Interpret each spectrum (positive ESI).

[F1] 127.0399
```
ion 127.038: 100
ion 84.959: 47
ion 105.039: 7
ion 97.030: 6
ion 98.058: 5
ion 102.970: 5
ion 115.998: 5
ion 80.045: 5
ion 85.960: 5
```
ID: Ion formula probably C6H7O3+. This scan alone may not settle the call. Elutes at 0.7 min.

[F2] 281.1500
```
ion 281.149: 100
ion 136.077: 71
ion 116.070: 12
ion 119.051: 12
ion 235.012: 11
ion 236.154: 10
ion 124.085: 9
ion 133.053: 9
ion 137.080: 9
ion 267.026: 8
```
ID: Likely formula C14H20N2O4 ([M+H]+, ion C14H21N2O4+). Elutes at 0.7 min.

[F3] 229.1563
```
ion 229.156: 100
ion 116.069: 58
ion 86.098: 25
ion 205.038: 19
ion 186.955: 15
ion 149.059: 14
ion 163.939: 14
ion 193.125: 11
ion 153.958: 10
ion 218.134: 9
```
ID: The ion is C11H21N2O3+. This scan alone may not settle the call. Elutes at 0.8 min.

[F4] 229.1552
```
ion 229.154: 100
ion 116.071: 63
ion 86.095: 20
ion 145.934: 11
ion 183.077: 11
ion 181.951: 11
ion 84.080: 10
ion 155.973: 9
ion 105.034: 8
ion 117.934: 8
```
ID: Likely formula C11H20N2O3 ([M+H]+, ion C11H21N2O3+). Elutes at 0.9 min.

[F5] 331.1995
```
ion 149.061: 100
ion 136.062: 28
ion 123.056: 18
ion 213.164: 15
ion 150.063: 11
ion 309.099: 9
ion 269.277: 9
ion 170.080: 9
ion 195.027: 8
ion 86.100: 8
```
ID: Ion formula probably C14H27N4O5+. This scan alone may not settle the call. Much of the strong signal is not assigned to this ion. Elutes at 0.9 min.

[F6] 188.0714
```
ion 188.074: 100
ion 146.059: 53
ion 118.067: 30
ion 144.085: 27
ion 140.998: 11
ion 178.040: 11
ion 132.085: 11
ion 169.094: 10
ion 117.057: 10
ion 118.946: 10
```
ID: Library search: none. No formula scored well. Elutes at 0.9 min.

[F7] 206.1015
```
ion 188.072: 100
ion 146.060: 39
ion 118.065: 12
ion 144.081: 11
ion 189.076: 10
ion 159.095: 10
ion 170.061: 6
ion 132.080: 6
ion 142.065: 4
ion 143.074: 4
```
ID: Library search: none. No formula scored well. Small ions: 144.081 C10H10N+, 118.065 C8H8N+. Elutes at 1.0 min.

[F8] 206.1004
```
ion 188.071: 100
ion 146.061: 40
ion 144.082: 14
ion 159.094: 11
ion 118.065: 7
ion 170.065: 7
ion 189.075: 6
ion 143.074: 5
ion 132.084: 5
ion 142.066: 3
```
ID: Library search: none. No formula scored well. Small ions: 144.082 C10H10N+, 118.065 C8H8N+. Elutes at 1.0 min.

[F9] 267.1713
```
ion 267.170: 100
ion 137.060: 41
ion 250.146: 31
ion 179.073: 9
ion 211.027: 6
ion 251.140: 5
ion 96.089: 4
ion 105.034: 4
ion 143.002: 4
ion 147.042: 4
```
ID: Ion formula probably C14H23N2O3+. Elutes at 1.0 min.

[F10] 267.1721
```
ion 267.172: 100 = C14H23N2O3+ precursor
ion 137.060: 53 = C8H9O2+ (loss of C6H14N2O)
ion 250.145: 37 = C14H20NO3+ (loss of NH3)
ion 251.149: 6
ion 179.070: 5 = C10H11O3+ (loss of C4H12N2)
ion 155.157: 4
ion 120.087: 4
ion 152.031: 3
ion 201.005: 3
ion 221.024: 3
```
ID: Likely formula C14H22N2O3 ([M+H]+, ion C14H23N2O3+). This scan alone may not settle the call. Elutes at 1.0 min.
Structure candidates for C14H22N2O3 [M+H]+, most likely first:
  COc1cc(CCC(=O)NCCCCN)ccc1O, p=0.12
  not listed, p=0.88

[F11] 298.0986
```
ion 136.062: 100 = C5H6N5+ (loss of C6H10O3S)
ion 137.062: 11
ion 167.043: 4
ion 136.031: 3
ion 160.027: 3
ion 219.005: 3
ion 243.022: 3
ion 118.085: 3
ion 296.118: 3
ion 135.114: 3
```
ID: [M+H]+ of C11H15N5O3S; a weak lead is 5'-methylthioadenosine, CSCC1OC(n2cnc3c(N)ncnc32)C(O)C1O or something close to it. This scan alone may not settle the call. Elutes at 1.1 min.
Structure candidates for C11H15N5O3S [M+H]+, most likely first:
  5'-methylthioadenosine, CSCC1OC(n2cnc3c(N)ncnc32)C(O)C1O, p=0.29
  CSC1C(O)C(CO)OC1n1cnc2c(N)ncnc21, p=0.14
  CC1(n2cnc3c(N)ncnc32)OC(CO)C(O)C1S, p=0.03
  CSC1C(CO)OC(n2cnc3c(N)ncnc32)C1O, p=0.03
  not listed, p=0.51

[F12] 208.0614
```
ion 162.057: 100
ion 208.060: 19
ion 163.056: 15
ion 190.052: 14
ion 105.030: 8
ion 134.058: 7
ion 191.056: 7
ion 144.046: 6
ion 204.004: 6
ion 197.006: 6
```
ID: Ion formula probably C10H10NO4+. This scan alone may not settle the call. Elutes at 1.5 min.

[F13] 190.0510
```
ion 162.056: 100 = C9H8NO2+ (loss of CO)
ion 163.060: 23
ion 190.054: 22
ion 144.044: 16 = C9H6NO+ (loss of CH2O2)
ion 167.977: 16
ion 116.051: 14 = C8H6N+ (loss of C2H2O3)
ion 134.058: 11
ion 169.009: 10
ion 147.052: 10
ion 144.067: 9
```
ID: Likely formula C10H7NO3 ([M+H]+, ion C10H8NO3+). This scan alone may not settle the call. Elutes at 1.6 min.
Structure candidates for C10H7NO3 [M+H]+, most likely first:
  Kynurenic acid, O=C(O)c1cc(=O)c2ccccc2[nH]1, p=0.23
  8-hydroxy-2-quinolinecarboxylic acid, O=C(O)c1ccc2cccc(O)c2n1, p=0.06
  not listed, p=0.71

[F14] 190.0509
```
ion 162.056: 100 = C9H8NO2+ (loss of CO)
ion 144.045: 12 = C9H6NO+ (loss of CH2O2)
ion 163.062: 11
ion 148.041: 7
ion 134.058: 6
ion 144.979: 4
ion 162.116: 4
ion 149.079: 3
ion 164.021: 3
ion 167.973: 3
```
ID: [M+H]+ of C10H7NO3; best candidate, uncertain: Kynurenic acid, O=C(O)c1cc(=O)c2ccccc2[nH]1. This scan alone may not settle the call. Elutes at 1.6 min.
Structure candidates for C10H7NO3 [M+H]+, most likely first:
  Kynurenic acid, O=C(O)c1cc(=O)c2ccccc2[nH]1, p=0.51
  8-hydroxy-2-quinolinecarboxylic acid, O=C(O)c1ccc2cccc(O)c2n1, p=0.05
  not listed, p=0.44

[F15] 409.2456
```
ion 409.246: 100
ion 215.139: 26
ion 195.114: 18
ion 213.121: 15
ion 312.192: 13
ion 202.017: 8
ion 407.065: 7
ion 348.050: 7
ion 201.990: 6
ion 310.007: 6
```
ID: Ion formula probably C25H33N2O3+. This scan alone may not settle the call. Elutes at 1.7 min.

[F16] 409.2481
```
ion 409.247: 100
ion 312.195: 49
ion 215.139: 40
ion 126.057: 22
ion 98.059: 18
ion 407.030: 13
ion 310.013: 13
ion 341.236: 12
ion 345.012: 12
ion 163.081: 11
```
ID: Ion formula probably C20H33N4O5+. This scan alone may not settle the call. Elutes at 1.7 min.

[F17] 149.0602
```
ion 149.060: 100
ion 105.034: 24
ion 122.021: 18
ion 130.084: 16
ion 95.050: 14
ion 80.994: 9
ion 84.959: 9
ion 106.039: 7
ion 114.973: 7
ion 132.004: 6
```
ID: Likely formula C9H8O2 ([M+H]+, ion C9H9O2+). Elutes at 1.8 min.

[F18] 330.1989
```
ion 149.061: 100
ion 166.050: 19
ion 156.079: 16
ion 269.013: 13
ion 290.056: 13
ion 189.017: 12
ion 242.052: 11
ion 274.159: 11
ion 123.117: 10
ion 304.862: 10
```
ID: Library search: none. No formula scored well. Small ions: 123.117 C9H15+. Elutes at 1.9 min.

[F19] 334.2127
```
ion 334.212: 100 = C18H28N3O3+ precursor
ion 149.059: 81 = C9H9O2+ (loss of C9H19N3O)
ion 188.176: 35 = C9H22N3O+ (loss of C9H6O2)
ion 147.045: 35 = C9H7O2+ (loss of C9H21N3O)
ion 173.133: 26 = C13H17+ (loss of C5H11N3O3)
ion 101.077: 24
ion 150.066: 21 = C7H8N3O+ (loss of C11H20O2)
ion 219.135: 21
ion 317.189: 15 = C18H25N2O3+ (loss of NH3)
ion 201.115: 15
```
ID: Ion formula probably C18H28N3O3+. Elutes at 2.0 min.

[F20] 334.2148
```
ion 334.214: 100 = C18H28N3O3+ precursor
ion 147.042: 47
ion 188.177: 30
ion 149.061: 28 = C9H9O2+ (loss of C9H19N3O)
ion 174.130: 13
ion 150.062: 10
ion 148.047: 9
ion 215.141: 9 = C10H19N2O3+ (loss of C8H9N)
ion 189.173: 9
ion 100.079: 8
```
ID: Likely formula C18H27N3O3 ([M+H]+, ion C18H28N3O3+). This scan alone may not settle the call. Elutes at 2.1 min.

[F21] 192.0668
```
ion 146.061: 100 = C9H8NO+ (loss of CH2O2)
ion 174.055: 27 = C10H8NO2+ (loss of H2O)
ion 192.066: 16 = C10H10NO3+ precursor
ion 132.042: 7
ion 135.046: 7
ion 147.064: 7
ion 81.070: 4
ion 150.021: 4
ion 128.048: 4
ion 167.981: 4
```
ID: [M+H]+ of C10H9NO3; best candidate, uncertain: (2-oxo-2,3-dihydro-1H-indol-3-yl)acetic acid, O=C(O)CC1C(O)=Nc2ccccc21. This scan alone may not settle the call. Elutes at 2.1 min.
Structure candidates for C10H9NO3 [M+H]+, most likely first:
  (2-oxo-2,3-dihydro-1H-indol-3-yl)acetic acid, O=C(O)CC1C(O)=Nc2ccccc21, p=0.56
  5-hydroxyindole-3-acetic acid, O=C(O)Cc1c[nH]c2ccc(O)cc12, p=0.04
  not listed, p=0.40

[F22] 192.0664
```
ion 146.060: 100 = C9H8NO+ (loss of CH2O2)
ion 174.055: 37 = C10H8NO2+ (loss of H2O)
ion 192.067: 19 = C10H10NO3+ precursor
ion 147.064: 9
ion 128.050: 7 = C9H6N+ (loss of CH2O2 + H2O)
ion 175.059: 4
ion 132.046: 4
```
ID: Likely (2-oxo-2,3-dihydro-1H-indol-3-yl)acetic acid, O=C(O)CC1C(O)=Nc2ccccc21 (C10H9NO3, [M+H]+). Elutes at 2.2 min.
Structure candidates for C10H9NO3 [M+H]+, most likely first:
  (2-oxo-2,3-dihydro-1H-indol-3-yl)acetic acid, O=C(O)CC1C(O)=Nc2ccccc21, p=0.78
  4-hydroxy-1,2-dihydroquinoline-2-carboxylic acid, O=C(O)C1C=C(O)c2ccccc2N1, p=0.03
  not listed, p=0.19

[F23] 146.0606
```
ion 146.061: 100 = C9H8NO+ precursor
ion 128.050: 26 = C9H6N+ (loss of H2O)
ion 104.045: 4
ion 134.029: 3
ion 137.042: 2
ion 75.020: 2
ion 130.084: 2
ion 115.057: 2
ion 129.052: 1
ion 99.046: 1
```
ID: Ion formula probably C9H8NO+. Possibly formed in the source. Elutes at 2.2 min.

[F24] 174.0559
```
ion 146.060: 100 = C9H8NO+ (loss of CO)
ion 150.014: 25
ion 132.006: 12
ion 128.054: 12
ion 86.097: 8
ion 151.011: 8
ion 122.021: 7
ion 157.018: 6
ion 167.954: 6
ion 132.041: 6
```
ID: Ion formula probably C10H8NO2+. This scan alone may not settle the call. Elutes at 2.2 min.
Structure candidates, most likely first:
  (2-oxo-2,3-dihydro-1H-indol-3-yl)acetic acid, O=C(O)CC1C(O)=Nc2ccccc21 as [M+H-H2O]+, p=0.07
  N-Phenylmaleimide, O=C1C=CC(=O)N1c1ccccc1 as [M+H]+, p=0.03
  not listed, p=0.90

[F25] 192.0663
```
ion 146.061: 100 = C9H8NO+ (loss of CH2O2)
ion 174.056: 33 = C10H8NO2+ (loss of H2O)
ion 192.067: 20 = C10H10NO3+ precursor
ion 147.065: 8
ion 128.050: 6 = C9H6N+ (loss of CH2O2 + H2O)
```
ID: Likely (2-oxo-2,3-dihydro-1H-indol-3-yl)acetic acid, O=C(O)CC1C(O)=Nc2ccccc21 (C10H9NO3, [M+H]+). Elutes at 2.2 min.
Structure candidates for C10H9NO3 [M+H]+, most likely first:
  (2-oxo-2,3-dihydro-1H-indol-3-yl)acetic acid, O=C(O)CC1C(O)=Nc2ccccc21, p=0.78
  4-hydroxy-1,2-dihydroquinoline-2-carboxylic acid, O=C(O)C1C=C(O)c2ccccc2N1, p=0.03
  not listed, p=0.19

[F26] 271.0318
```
ion 156.011: 100 = C6H6NO2S+ (piece *S(=O)(=O)c1ccc(N)cc1)
ion 271.032: 48 = C9H11N4O2S2+ precursor
ion 92.049: 24 = C6H6N+ (piece *c1ccc(N)cc1)
ion 157.017: 15
ion 266.034: 9
ion 225.095: 7
ion 158.009: 5 = C6H8NS2+ (loss of C3H3N3O2)
ion 249.027: 5
ion 136.106: 5
ion 236.027: 5
```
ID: Likely sulfamethizole, Cc1nnc(NS(=O)(=O)c2ccc(N)cc2)s1 (C9H10N4O2S2, [M+H]+). Class: Benzene and substituted derivatives. Elutes at 2.2 min.
Structure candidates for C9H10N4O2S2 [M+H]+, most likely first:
  sulfamethizole, Cc1nnc(NS(=O)(=O)c2ccc(N)cc2)s1, p=0.88
  not listed, p=0.12

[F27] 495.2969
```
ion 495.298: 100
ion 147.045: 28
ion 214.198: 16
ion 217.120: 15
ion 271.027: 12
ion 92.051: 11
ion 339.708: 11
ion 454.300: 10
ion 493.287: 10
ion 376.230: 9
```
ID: The ion is C28H39N4O4+. This scan alone may not settle the call. Elutes at 2.3 min.

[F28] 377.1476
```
ion 377.147: 100 = C17H21N4O6+ precursor
ion 243.089: 34 = C12H11N4O2+ (loss of C5H10O4)
ion 216.077: 8 = C11H10N3O2+ (loss of C6H11NO4)
ion 198.066: 7 = C11H8N3O+ (loss of C6H13NO5)
ion 172.089: 6
ion 200.084: 5
ion 259.936: 4
ion 350.098: 4
ion 149.061: 4
ion 288.028: 4
```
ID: [M+H]+ of C17H20N4O6; best candidate, uncertain: Riboflavin, Cc1cc2nc3c(=O)[nH]c(=O)nc-3n(CC(O)C(O)C(O)CO)c2cc1C. Elutes at 2.3 min.
Structure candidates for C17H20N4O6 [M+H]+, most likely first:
  Riboflavin, Cc1cc2nc3c(=O)[nH]c(=O)nc-3n(CC(O)C(O)C(O)CO)c2cc1C, p=0.58
  Cc1ccc2c(nc3c(=O)[nH]c(=O)nc-3n2CC(O)C(O)C(O)CO)c1C, p=0.10
  not listed, p=0.32

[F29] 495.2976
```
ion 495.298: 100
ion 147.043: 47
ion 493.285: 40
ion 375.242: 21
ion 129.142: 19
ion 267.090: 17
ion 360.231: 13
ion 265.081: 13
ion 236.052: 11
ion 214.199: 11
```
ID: The ion is C28H39N4O4+. This scan alone may not settle the call. Elutes at 2.3 min.

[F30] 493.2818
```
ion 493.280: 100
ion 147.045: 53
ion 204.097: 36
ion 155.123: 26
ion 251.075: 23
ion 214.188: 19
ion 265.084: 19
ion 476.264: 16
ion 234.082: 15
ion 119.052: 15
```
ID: Ion formula probably C28H37N4O4+. This scan alone may not settle the call. Elutes at 2.3 min.

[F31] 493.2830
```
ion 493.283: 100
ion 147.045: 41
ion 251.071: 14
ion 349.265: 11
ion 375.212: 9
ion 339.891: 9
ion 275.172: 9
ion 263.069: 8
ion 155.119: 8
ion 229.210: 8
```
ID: Ion formula probably C28H37N4O4+. This scan alone may not settle the call. Elutes at 2.3 min.

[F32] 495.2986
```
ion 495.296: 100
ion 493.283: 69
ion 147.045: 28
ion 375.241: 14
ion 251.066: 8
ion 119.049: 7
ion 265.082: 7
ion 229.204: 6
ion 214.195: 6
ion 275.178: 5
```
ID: Ion formula probably C28H39N4O4+. This scan alone may not settle the call. Elutes at 2.3 min.

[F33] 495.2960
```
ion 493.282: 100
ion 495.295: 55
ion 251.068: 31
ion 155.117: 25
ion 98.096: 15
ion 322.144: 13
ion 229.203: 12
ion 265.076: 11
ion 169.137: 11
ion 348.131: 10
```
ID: Ion formula probably C28H39N4O4+. This scan alone may not settle the call. Elutes at 2.4 min.

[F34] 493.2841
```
ion 493.281: 100 = C28H37N4O4+ precursor
ion 251.074: 13
ion 265.087: 9 = C17H13O3+
ion 214.191: 7 = C11H24N3O+
ion 291.066: 5 = C18H11O4+
ion 129.138: 5 = C7H17N2+
ion 375.243: 4 = C25H31N2O+ (loss of C3H6N2O3)
ion 98.096: 3 = C6H12N+
ion 491.272: 3
ion 187.147: 3
```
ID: Likely formula C28H36N4O4 ([M+H]+, ion C28H37N4O4+). This scan alone may not settle the call. Elutes at 2.4 min.
Structure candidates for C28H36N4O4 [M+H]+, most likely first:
  O=C1C2c3cc(ccc3OC2c2ccc(O)cc2)C2CC(O)=NCCCN1CCCCNCCCN2, p=0.20
  O=C1CC2NCCCNCCCCN(CCCN1)C(=O)C=Cc1ccc(O)c(c1)Oc1ccc2cc1, p=0.11
  O=C1CC2NCCCNCCCCN(CCCN1)C(=O)C1c3c(cccc32)OC1c1ccc(O)cc1, p=0.10
  not listed, p=0.59

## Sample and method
Organism or sample type: Homo sapiens
MS platform: impact
Preparation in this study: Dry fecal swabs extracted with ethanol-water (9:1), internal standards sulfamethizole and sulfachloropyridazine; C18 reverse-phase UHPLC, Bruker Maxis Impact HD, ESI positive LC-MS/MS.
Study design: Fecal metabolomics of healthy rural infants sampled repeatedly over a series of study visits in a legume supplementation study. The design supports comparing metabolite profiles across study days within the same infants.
Clinical group: healthy
Method: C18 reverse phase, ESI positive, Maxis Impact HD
Material: feces
Extract: ethanol-water (9:1)
Time: day 12
Dataset: Malawi Legume Study
MassIVE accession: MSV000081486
